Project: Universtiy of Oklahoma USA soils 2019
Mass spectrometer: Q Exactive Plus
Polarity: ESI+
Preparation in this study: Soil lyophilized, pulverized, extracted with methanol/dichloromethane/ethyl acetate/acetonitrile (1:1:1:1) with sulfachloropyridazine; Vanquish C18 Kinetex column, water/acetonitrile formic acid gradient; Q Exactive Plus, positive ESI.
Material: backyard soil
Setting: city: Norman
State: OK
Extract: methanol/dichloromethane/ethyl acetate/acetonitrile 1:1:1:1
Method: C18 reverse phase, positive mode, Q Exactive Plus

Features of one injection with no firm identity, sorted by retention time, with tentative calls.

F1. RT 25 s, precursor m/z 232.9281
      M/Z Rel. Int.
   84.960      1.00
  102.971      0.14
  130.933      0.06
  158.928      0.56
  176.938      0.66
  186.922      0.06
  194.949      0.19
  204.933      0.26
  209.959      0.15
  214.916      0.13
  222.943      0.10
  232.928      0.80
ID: Likely inorganic or metal-containing ion.

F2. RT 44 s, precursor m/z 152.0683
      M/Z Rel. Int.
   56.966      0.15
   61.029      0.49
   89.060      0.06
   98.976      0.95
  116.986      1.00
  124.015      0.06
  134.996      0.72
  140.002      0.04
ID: The ion is C6H11NNaO2+. This ion alone may not settle the call. Much of the strong signal is not assigned to this ion.

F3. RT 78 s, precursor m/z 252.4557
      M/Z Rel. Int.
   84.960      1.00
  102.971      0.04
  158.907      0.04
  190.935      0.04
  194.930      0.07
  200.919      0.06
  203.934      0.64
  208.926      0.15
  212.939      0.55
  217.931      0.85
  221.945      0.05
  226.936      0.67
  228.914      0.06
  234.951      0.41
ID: Likely inorganic or metal-containing ion.

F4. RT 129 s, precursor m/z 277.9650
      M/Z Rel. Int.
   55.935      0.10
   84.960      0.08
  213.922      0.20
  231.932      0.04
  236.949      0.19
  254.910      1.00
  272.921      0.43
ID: Likely inorganic or metal-containing ion.

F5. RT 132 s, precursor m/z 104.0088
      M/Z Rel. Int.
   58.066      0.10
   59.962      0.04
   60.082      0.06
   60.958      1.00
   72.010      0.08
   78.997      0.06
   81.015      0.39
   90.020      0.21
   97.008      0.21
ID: Formula: undetermined. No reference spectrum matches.

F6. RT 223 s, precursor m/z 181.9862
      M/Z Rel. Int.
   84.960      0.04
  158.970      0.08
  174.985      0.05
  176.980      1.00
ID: Likely inorganic or metal-containing ion.

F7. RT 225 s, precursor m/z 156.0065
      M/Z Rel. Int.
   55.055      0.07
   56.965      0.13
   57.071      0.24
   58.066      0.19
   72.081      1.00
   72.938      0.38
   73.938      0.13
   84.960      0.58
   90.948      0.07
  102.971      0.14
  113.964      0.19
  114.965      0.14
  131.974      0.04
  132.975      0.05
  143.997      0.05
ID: Likely inorganic or metal-containing ion. A better scan would help confirm this.

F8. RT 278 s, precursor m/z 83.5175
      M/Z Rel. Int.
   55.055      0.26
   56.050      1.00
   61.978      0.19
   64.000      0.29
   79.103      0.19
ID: Formula: undetermined. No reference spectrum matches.

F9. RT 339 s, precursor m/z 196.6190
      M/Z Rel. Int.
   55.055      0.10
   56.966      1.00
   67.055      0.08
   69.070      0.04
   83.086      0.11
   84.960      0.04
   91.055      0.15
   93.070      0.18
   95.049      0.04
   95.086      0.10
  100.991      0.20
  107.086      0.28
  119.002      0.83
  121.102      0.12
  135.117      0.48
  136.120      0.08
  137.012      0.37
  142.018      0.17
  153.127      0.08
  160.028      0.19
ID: Formula: undetermined. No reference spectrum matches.

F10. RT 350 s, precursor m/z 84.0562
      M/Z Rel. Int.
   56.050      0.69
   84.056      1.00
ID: Tentative composition C3H6N3+. A better scan would help confirm this.

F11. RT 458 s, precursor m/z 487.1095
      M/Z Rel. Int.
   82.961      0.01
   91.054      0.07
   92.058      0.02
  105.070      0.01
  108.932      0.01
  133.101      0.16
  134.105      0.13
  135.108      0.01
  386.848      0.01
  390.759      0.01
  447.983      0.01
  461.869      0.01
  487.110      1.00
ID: Low-mass fragments fit 133.101 C10H13+, 105.070 C8H9+, 91.054 C7H7+. Possible markers: 91.054 (benzyl or tropylium). Formula: undetermined. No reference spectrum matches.

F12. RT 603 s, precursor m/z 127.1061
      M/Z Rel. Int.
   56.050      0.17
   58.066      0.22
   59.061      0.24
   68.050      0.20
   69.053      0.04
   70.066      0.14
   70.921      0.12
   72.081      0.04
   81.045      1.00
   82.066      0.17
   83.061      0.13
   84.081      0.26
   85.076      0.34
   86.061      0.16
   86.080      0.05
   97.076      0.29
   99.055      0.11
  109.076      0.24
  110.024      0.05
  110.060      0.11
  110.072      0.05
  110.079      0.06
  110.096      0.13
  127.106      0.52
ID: Formula: undetermined. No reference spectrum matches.

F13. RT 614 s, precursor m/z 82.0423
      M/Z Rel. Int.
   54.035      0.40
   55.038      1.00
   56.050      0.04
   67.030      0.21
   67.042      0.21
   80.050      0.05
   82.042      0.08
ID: Low-mass fragments fit 67.030 C3H3N2+, 54.035 C3H4N+. Formula: undetermined. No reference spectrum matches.

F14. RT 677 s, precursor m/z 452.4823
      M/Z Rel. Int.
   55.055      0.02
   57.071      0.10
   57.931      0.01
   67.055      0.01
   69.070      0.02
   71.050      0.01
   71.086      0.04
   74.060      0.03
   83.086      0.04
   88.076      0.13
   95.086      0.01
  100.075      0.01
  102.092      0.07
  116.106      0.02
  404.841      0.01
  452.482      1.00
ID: Tentatively triacontanamide, CCCCCCCCCCCCCCCCCCCCCCCCCCCCCC(N)=O or a related isomer (C30H61NO, [M+H]+). Class: Fatty Acyls.
Peaks: 452.482 C30H62NO+ (precursor) | 116.106 C6H14NO+ | 102.092 C5H12NO+ | 100.075 C5H10NO+ | 95.086 C7H11+ | 88.076 C4H10NO+ | 83.086 C6H11+ | 74.060 C3H8NO+ | 71.086 C5H11+ | 71.050 C4H7O+ | 69.070 C5H9+ | 67.055 C5H7+ | 57.071 C4H9+ | 55.055 C4H7+
Possible structures for C30H61NO [M+H]+ (probability): triacontanamide, CCCCCCCCCCCCCCCCCCCCCCCCCCCCCC(N)=O 0.52 | something else 0.48

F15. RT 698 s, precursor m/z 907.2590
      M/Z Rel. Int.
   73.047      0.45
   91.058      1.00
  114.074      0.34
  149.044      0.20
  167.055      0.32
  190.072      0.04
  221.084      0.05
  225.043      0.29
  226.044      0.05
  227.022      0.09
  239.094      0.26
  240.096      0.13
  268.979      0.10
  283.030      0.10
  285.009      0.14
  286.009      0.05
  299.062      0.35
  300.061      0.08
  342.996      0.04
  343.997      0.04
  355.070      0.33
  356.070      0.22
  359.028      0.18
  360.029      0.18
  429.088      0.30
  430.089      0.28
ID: Likely siloxane background ion.

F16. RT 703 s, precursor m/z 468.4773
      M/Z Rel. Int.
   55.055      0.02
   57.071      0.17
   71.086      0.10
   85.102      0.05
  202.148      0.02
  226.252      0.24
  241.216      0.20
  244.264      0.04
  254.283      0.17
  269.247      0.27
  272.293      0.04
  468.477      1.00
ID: Candidate ion formulas, none certain: C30H62NO2+, score 0.90. If right, neutral C30H61NO2, [M+H]+. If C30H62NO2+: fragments: 269.247 C17H33O2+, 244.264 C15H34NO+, 241.216 C15H29O2+, 226.252 C15H32N+, 85.102 C6H13+, 71.086 C5H11+, 57.071 C4H9+, 55.055 C4H7+. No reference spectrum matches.

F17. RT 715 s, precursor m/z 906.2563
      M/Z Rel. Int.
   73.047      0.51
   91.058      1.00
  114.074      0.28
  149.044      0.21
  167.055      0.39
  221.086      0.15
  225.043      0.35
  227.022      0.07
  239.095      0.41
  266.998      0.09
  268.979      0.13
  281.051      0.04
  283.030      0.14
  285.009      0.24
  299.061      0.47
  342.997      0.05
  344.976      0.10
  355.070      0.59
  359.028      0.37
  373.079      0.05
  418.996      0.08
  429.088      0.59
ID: Likely siloxane background ion.

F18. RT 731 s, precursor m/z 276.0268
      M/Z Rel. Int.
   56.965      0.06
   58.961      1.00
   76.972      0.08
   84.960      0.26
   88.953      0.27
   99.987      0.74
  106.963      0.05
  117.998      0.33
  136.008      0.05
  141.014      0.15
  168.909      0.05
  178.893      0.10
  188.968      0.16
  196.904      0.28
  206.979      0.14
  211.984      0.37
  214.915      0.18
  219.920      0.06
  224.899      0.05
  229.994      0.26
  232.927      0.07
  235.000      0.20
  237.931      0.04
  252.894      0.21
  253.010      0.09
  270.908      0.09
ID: Likely inorganic or metal-containing ion.

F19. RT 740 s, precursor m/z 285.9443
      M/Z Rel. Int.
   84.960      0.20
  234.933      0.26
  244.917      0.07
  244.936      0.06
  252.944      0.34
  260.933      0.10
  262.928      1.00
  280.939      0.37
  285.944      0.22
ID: Likely inorganic or metal-containing ion.
